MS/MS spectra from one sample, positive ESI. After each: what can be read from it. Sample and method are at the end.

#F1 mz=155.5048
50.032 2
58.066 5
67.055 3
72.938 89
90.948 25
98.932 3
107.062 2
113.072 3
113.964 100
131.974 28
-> Reads as inorganic or metal-containing ion. (p = 0.80). It comes off at 474 s.

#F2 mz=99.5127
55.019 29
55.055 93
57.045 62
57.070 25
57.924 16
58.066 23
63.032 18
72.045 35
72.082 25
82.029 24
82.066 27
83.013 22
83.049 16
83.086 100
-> No annotation. It comes off at 474 s.

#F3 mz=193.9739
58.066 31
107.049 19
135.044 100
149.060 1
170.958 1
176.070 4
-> No confident match or formula. It comes off at 476 s.

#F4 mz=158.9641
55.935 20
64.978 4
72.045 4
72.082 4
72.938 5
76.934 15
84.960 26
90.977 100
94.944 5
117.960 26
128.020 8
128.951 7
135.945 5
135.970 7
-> Reads as inorganic or metal-containing ion. (p = 0.80). It comes off at 477 s.

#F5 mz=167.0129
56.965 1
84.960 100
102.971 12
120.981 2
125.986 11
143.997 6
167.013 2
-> Reads as inorganic or metal-containing ion. (p = 0.80). It comes off at 477 s.

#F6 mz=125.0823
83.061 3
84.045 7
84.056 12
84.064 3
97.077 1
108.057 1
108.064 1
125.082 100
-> Small ions: 97.077 C5H9N2+, 84.045 C4H6NO+, 83.061 C4H7N2+. It comes off at 477 s.

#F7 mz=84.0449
55.055 2
56.050 23 C3H6N+ (loss of CO)
73.041 1
84.045 100 precursor
-> Ion C4H6NO+, likely [M+H]+ of C4H5NO; structure open. A better scan would help confirm this. (p = 0.77). It comes off at 479 s.

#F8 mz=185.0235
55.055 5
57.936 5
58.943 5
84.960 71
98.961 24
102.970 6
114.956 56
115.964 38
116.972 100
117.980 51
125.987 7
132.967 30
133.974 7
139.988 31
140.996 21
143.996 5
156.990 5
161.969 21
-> Reads as inorganic or metal-containing ion. (p = 0.80). It comes off at 479 s.

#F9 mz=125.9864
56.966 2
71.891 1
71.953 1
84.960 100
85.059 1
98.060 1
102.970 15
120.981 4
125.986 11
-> Reads as calcium adduct ion (CaC3H4NO2+). (p = 0.65). It comes off at 480 s.

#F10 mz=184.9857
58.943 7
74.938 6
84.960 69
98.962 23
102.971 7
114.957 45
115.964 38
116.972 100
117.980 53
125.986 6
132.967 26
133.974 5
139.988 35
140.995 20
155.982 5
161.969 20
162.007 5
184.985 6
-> Reads as inorganic or metal-containing ion. (p = 0.80). It comes off at 480 s.

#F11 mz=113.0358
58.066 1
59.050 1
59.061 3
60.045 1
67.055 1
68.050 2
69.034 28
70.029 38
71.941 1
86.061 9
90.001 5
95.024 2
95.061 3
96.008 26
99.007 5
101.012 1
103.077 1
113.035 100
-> Precursor loses NH3 to 96.008, HNCO to 70.029. Small ions: 96.008 C4H2NO2+, 95.024 C4H3N2O+, 70.029 C3H4NO+, 69.034 C4H5O+. It comes off at 480 s.

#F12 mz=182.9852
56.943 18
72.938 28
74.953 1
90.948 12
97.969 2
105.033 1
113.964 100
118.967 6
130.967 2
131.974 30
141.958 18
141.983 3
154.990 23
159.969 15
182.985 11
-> Reads as inorganic or metal-containing ion. (p = 0.80). It comes off at 481 s.

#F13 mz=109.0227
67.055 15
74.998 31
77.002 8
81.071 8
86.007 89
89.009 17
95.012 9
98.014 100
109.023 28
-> Not annotated. It comes off at 481 s.

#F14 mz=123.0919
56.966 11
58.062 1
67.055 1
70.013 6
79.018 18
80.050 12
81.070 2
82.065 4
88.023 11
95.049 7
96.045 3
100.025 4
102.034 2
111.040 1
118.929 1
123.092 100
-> The ion is C7H11N2+. A better scan would help confirm this. It comes off at 481 s.

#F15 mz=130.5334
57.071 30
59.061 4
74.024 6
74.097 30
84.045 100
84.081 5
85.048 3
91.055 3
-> No confident match or formula. It comes off at 483 s.

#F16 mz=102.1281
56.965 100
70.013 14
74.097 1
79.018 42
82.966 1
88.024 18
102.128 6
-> Ion formula probably C6H16N+. The call may need more than this one scan. Much of the strong signal is not assigned to this ion. It comes off at 484 s.

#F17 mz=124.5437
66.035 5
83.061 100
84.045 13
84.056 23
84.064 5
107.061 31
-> Unassigned. It comes off at 484 s.

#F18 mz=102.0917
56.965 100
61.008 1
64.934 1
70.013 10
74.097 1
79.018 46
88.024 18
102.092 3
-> Ion formula probably C5H12NO+. The call may need more than this one scan. Much of the strong signal is not assigned to this ion. It comes off at 485 s.

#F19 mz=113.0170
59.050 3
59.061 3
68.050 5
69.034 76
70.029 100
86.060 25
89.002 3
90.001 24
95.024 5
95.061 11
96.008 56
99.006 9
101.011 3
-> No confident match or formula. It comes off at 487 s.

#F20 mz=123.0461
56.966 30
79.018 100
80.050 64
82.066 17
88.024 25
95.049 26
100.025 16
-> Small ions: 95.049 C6H7O+, 79.018 C5H3O+. It comes off at 488 s.

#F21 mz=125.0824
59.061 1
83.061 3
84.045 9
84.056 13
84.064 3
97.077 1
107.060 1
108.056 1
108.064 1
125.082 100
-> Small ions: 84.045 C4H6NO+, 83.061 C4H7N2+. It comes off at 488 s.

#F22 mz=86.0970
58.066 11 C3H8N+ (loss of C2H4)
69.034 14
69.071 21 C5H9+ (loss of NH3)
71.074 3
86.097 100 precursor
-> Ion C5H12N+, likely [M+H]+ of C5H11N; structure open. (p = 0.90). It comes off at 493 s.
Possible structures for C5H11N [M+H]+ (probability): Piperidine, C1CCNCC1 (0.20); 3-methylbutan-1-imine, CC(C)CC=N (0.10); 2-methylbutan-1-imine, CCC(C)C=N (0.04); not listed (0.66)

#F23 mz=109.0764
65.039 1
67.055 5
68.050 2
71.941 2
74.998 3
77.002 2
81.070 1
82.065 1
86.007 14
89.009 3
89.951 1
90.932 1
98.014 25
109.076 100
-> Ion C6H9N2+, likely [M+H]+ of C6H8N2; structure open. It comes off at 494 s.

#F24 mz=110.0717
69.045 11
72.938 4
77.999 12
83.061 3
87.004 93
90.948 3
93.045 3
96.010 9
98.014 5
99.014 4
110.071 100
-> Ion C5H8N3+, likely [M+H]+ of C5H7N3; structure open. It comes off at 494 s.

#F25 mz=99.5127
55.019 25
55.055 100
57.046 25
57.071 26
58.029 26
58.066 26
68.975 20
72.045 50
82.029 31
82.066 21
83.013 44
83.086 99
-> No confident match or formula. It comes off at 496 s.

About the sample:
Acquired on: Q Exactive Plus
Run type: pooled QC
Method: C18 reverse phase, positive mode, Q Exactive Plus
Data set: Universtiy of Oklahoma USA soils 2019
Tags: soil, citizen science
